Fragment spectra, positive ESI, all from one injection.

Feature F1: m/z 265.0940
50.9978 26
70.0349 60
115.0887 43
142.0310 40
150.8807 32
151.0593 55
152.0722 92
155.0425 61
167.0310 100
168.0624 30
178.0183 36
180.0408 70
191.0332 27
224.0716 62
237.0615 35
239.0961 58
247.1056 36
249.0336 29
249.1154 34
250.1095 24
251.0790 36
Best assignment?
Best ion formula, uncertain: C16H13N2O2+. This scan alone may not settle the call. It comes off at 1.4 min.

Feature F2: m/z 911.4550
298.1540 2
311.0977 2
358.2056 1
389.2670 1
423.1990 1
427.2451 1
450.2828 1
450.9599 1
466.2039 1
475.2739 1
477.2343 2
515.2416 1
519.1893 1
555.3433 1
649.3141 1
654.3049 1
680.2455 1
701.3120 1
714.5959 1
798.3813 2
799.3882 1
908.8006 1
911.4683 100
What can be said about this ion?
Ion C46H64N8NaO10+, likely [M+Na]+ of C46H64N8O10; structure open. Class: Carboxylic acids and derivatives. This ion alone may not settle the call. It comes off at 1.4 min.

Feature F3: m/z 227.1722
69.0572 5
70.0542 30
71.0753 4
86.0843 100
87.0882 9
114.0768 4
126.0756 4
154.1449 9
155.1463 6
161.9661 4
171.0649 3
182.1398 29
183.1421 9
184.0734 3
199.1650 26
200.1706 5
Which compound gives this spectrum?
Best ion formula, uncertain: C12H23N2O2+. This scan alone may not settle the call. It comes off at 1.4 min.

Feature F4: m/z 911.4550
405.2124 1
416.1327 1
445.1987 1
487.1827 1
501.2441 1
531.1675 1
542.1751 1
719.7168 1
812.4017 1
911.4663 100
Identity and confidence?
Ion C46H64N8NaO10+, likely [M+Na]+ of C46H64N8O10; structure open. Class: Carboxylic acids and derivatives. This ion alone may not settle the call. It comes off at 1.4 min.

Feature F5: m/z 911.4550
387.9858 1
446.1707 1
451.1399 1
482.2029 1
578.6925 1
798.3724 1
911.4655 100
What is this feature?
Ion C46H64N8NaO10+, likely [M+Na]+ of C46H64N8O10; structure open. This ion alone may not settle the call. It comes off at 1.4 min.

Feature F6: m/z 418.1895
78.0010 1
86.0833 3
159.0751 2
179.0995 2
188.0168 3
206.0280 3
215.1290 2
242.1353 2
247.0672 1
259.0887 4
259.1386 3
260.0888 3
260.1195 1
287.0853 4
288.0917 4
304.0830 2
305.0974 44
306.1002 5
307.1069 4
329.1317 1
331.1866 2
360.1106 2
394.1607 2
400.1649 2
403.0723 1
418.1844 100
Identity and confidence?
Not annotated. It comes off at 1.4 min.

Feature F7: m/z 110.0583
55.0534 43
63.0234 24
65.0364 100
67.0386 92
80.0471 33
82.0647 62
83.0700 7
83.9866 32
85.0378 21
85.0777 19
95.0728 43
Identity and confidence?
Precursor loses CO to 82.0647, CH2O to 80.0471, CH3NO to 65.0364. Fragments with one fitting formula: 55.0534 C4H7+. It comes off at 1.5 min.

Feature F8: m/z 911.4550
259.1467 1
322.1100 1
334.1286 1
358.2028 1
361.2158 1
375.1173 1
405.2154 1
425.2177 1
428.1389 1
430.2086 1
436.1571 1
455.0979 1
477.2806 1
486.1611 1
501.2339 1
501.2613 1
509.2314 1
515.2324 1
516.1644 1
522.0535 1
526.1653 1
564.2317 1
598.2874 1
649.3318 2
650.3516 1
655.3000 2
683.2970 2
684.3369 1
745.4073 1
797.3776 2
798.3728 8
799.3741 3
800.3833 1
811.3572 1 C41H52N6NaO10+ (loss of C5H12N2)
907.4276 1
911.4681 100 C46H64N8NaO10+ precursor
Annotation?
Ion C46H64N8NaO10+, likely [M+Na]+ of C46H64N8O10; structure open. This ion alone may not settle the call. It comes off at 1.4 min.

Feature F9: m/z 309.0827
140.0670 2
172.1136 2
173.0358 3
206.0875 2
207.0858 2
253.1216 2
263.0786 13 C16H11N2O2+ (loss of CH2O2)
264.0751 6
281.1432 3
291.0731 48 C17H11N2O3+ (loss of H2O)
291.1781 2
291.2089 4
292.0784 9
309.0848 100 C17H13N2O4+ precursor
Identity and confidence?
Ion C17H13N2O4+, likely [M+H]+ of C17H12N2O4; structure open. This scan alone may not settle the call. It comes off at 1.6 min.
Structure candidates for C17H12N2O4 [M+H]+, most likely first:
Flazin, O=C(O)c1cc2c([nH]c3ccccc32)c(-c2ccc(CO)o2)n1: 34%
other: 66%

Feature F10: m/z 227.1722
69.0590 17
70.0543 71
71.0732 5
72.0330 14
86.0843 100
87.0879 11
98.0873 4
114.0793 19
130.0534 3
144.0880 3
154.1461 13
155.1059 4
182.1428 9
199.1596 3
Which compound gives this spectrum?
Best ion formula, uncertain: C12H23N2O2+. This scan alone may not settle the call. It comes off at 1.4 min.
Structure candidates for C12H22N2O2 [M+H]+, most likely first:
Cyclo-(Leu-Ile), CCC(C)C1N=C(O)C(CC(C)C)N=C1O: 10%
Cyclo(L-leucyl-leucyl), CC(C)CC1NC(=O)C(CC(C)C)NC1=O: 5%
other: 85%

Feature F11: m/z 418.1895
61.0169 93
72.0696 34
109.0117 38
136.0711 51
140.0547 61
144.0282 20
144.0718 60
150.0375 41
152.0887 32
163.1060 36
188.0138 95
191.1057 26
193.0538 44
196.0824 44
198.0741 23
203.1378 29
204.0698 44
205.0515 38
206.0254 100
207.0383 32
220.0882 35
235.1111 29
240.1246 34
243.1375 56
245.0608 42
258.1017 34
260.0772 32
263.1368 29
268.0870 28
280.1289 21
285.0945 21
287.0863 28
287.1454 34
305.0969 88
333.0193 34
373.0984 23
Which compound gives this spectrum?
Fragments with one fitting formula: 163.1060 C6H15N2O3+. Tentative formulas, best first: C20H28N5O3S+ (score 0.09, explains 92%). It comes off at 1.4 min.

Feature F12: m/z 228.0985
70.0363 30
80.8979 7
103.0220 6
115.0195 4
133.0319 11
151.0135 3
155.0558 11
165.0315 10
180.0474 7
182.0609 100 C12H8NO+ (loss of C2H6O)
183.0674 21
200.0668 4
201.0172 3
Best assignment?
Best ion formula, uncertain: C14H14NO2+. This scan alone may not settle the call. It comes off at 1.5 min.

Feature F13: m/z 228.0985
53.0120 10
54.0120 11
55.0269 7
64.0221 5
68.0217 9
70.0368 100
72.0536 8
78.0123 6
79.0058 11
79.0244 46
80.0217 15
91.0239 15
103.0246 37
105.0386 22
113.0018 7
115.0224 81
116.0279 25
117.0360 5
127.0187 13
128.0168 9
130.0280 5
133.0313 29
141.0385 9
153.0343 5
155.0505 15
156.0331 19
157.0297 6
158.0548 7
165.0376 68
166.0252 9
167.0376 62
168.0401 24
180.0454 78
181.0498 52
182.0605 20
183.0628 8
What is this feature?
Best ion formula, uncertain: C14H14NO2+. This scan alone may not settle the call. Some main peaks are unassigned, so the spectrum may be mixed. It comes off at 1.5 min.

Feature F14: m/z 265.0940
55.0284 6 C2H3N2+
70.0362 10
109.0666 7
142.0844 7
147.0625 5
162.0557 6 C9H8NO2+ (loss of C7H5N)
163.0533 19 C13H7+ (loss of C3H6N2O2)
164.0593 7
165.0687 12 C13H9+ (loss of C3H4N2O2)
167.0264 30
168.0324 10
170.0588 9 C11H8NO+ (loss of C5H5NO)
196.0297 11
200.0414 8
201.0744 6
206.0466 27
206.0694 8
207.0561 47 C13H7N2O+ (loss of C3H6O)
209.0723 13 C13H9N2O+ (loss of C3H4O)
211.0545 26
212.0538 11
219.0572 17
219.1169 5
221.0724 10 C14H9N2O+ (loss of C2H4O)
221.1248 11
223.0500 100 C13H7N2O2+ (loss of C3H6)
224.0612 8
236.0576 14
237.0625 26
238.0774 11
247.0469 22
247.1090 8
248.0516 12
249.0676 12 C15H9N2O2+ (loss of CH4)
250.0391 18
250.0710 9
Annotation?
Ion C16H13N2O2+, likely [M+H]+ of C16H12N2O2; structure open. This scan alone may not settle the call. It comes off at 1.4 min.
Structure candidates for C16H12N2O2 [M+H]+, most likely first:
Perlolyrine, OCc1ccc(-c2nccc3c2[nH]c2ccccc23)o1: 35%
OCc1ccc(-c2nccc3[nH]c4ccccc4c23)o1: 6%
other: 59%

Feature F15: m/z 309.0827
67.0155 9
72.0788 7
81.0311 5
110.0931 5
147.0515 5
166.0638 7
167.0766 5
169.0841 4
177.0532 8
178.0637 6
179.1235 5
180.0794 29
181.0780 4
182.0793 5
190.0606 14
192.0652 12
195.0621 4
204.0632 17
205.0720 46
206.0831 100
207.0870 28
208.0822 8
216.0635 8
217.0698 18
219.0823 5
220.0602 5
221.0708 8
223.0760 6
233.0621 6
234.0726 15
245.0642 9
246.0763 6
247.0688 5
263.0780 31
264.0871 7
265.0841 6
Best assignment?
Reads as calcium adduct ion (CaC14H21O3S+). It comes off at 1.6 min.

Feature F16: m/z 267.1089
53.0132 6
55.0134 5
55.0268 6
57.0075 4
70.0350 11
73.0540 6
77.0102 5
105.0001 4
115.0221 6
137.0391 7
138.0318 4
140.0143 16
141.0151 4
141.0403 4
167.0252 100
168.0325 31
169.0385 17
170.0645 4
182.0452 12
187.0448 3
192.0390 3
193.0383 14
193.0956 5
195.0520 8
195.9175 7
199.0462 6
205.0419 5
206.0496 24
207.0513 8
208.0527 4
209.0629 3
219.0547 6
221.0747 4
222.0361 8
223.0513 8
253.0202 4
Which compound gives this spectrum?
Best ion formula, uncertain: C16H15N2O2+. This scan alone may not settle the call. It comes off at 1.4 min.

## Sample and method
Sample origin: Antarctic bacteria
Instrument: Agilent QTOF
Data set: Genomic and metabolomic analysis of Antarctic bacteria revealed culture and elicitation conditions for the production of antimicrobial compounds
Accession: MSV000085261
